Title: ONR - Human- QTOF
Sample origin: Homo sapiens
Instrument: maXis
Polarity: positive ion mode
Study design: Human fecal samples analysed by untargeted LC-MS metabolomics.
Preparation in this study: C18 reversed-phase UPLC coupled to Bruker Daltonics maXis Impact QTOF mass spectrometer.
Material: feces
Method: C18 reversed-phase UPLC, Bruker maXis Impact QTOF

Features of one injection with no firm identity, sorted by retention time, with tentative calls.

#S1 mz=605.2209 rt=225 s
Strong (25-100%): 605.2211 [C28H38NaO13+ (precursor)]
Weak (0-25%): 167.0699 [C9H11O3+] / 181.0486 [C9H9O4+] / 249.1124 [C14H17O4+] / 250.1167 / 397.1255 [C20H22NaO7+] / 444.1756 / 445.1826 / 446.1857 / 590.2012 [C27H35NaO13+•]
Result: Likely Lyoniresinol 9'-glucoside, COc1cc(C2c3c(cc(OC)c(O)c3OC)CC(CO)C2COC2OC(CO)C(O)C(O)C2O)cc(OC)c1O or a close isomer (C28H38O13, [M+Na]+). (p = 0.71).
Structure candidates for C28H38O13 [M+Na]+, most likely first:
  Lyoniresinol 9'-glucoside, COc1cc(C2c3c(cc(OC)c(O)c3OC)CC(CO)C2COC2OC(CO)C(O)C(O)C2O)cc(OC)c1O 0.71
  Lyoniresinol 9-glucoside, COc1cc(C2c3c(cc(OC)c(O)c3OC)CC(COC3OC(CO)C(O)C(O)C3O)C2CO)cc(OC)c1O 0.09
  not listed 0.20

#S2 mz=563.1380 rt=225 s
Strong (25-100%): 365.0845 / 563.1379 [C24H28NaO14+ (precursor)]
Weak (0-25%): 167.0720 / 181.0490 [C9H9O4+] / 182.0525 / 220.0352 / 221.0414 [C9H10NaO5+] / 321.1313 / 323.1473 / 366.0848
Result: [M+Na]+ of C24H28O14; a weak lead is COc1cc(C(=O)OCC2OC(Oc3c(OC)cc(C(=O)O)cc3OC)C(O)C(O)C2O)cc(OC)c1O or something close to it. (p = 0.51).
Structure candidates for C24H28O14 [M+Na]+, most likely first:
  COc1cc(C(=O)OCC2OC(Oc3c(OC)cc(C(=O)O)cc3OC)C(O)C(O)C2O)cc(OC)c1O 0.12
  COc1cc(C(=O)OCC2OC(OC(=O)c3cc(OC)c(O)c(OC)c3)C(O)C(O)C2O)cc(OC)c1O 0.04
  not listed 0.84

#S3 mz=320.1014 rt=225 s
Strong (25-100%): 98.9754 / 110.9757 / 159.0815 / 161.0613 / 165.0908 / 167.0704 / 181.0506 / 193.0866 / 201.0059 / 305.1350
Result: No confident formula. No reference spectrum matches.

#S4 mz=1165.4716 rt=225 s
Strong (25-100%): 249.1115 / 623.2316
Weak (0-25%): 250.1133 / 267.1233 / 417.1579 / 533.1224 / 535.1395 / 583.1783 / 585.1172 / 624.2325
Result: The ion is C56H77O26+. This scan alone may not settle the call. Some main peaks are unassigned, so the spectrum may be mixed.

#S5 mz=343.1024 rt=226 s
Strong (25-100%): 181.0497 [C9H9O4+] / 341.1927
Weak (0-25%): 93.0704 [C7H9+] / 125.0597 [C7H9O2+] / 140.0482 / 153.0556 [C8H9O3+] / 155.0712 [C8H11O3+] / 182.0522 / 323.1824 / 341.1577
Result: [M+H-H2O]+ of C15H20O10; a weak lead is COc1cc(C(=O)OCC2OC(O)C(O)C(O)C2O)cc(OC)c1O or something close to it. (p = 0.50).
Structure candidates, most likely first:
  COc1cc(C(=O)OCC2OC(O)C(O)C(O)C2O)cc(OC)c1O as [M+H-H2O]+ 0.43
  Benzoic acid + 1O, 2MeO, O-Hex, COc1cc(C(=O)OC2OC(CO)C(O)C(O)C2O)cc(OC)c1O as [M+H-H2O]+ 0.06
  COc1cc(C(=O)OC2C(O)OC(CO)C(O)C2O)cc(OC)c1O as [M+H-H2O]+ 0.05
  COc1cc(C(=O)OC2C(O)C(O)OC(CO)C2O)cc(OC)c1O as [M+H-H2O]+ (in silico) 0.05
  COc1cc2cc(OC)c1OC1OC(COC2=O)C(O)C(O)C1O as [M+H]+ 0.03
  not listed 0.38

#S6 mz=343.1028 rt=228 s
Strong (25-100%): 181.0494 [C9H9O4+] / 341.1930
Weak (0-25%): 123.0436 [C7H7O2+] / 140.0475 [C7H8O3+•] / 153.0526 / 155.0700 [C8H11O3+] / 165.0546 [C9H9O3+] / 182.0527 / 193.0471 / 341.1529
Result: Likely formula C15H18O9 ([M+H]+, ion C15H19O9+). (p = 0.75)

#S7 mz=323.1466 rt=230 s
Strong (25-100%): 305.1346 [C15H22NaO5+] / 323.1461 [C15H24NaO6+ (precursor)]
Weak (0-25%): 126.0895 / 133.1017 [C10H13+] / 136.0762 / 137.0596 [C8H9O2+] / 181.0505 [C9H9O4+] / 306.1375 / 321.1303 / 321.1673
Result: Tentative composition C15H24NaO6+. (p = 0.59)

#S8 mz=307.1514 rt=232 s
Strong (25-100%): 181.0487 [C9H9O4+] / 307.1512 [C15H24NaO5+ (precursor)]
Weak (0-25%): 98.9750 / 110.9753 / 151.0727 [C7H12NaO2+] / 159.0808 [C11H11O+] / 167.0692 [C9H11O3+] / 187.0729 [C10H12NaO2+] / 249.1096 [C12H18NaO4+] / 305.1355
Result: Tentative composition C15H24NaO5+. (p = 0.86)
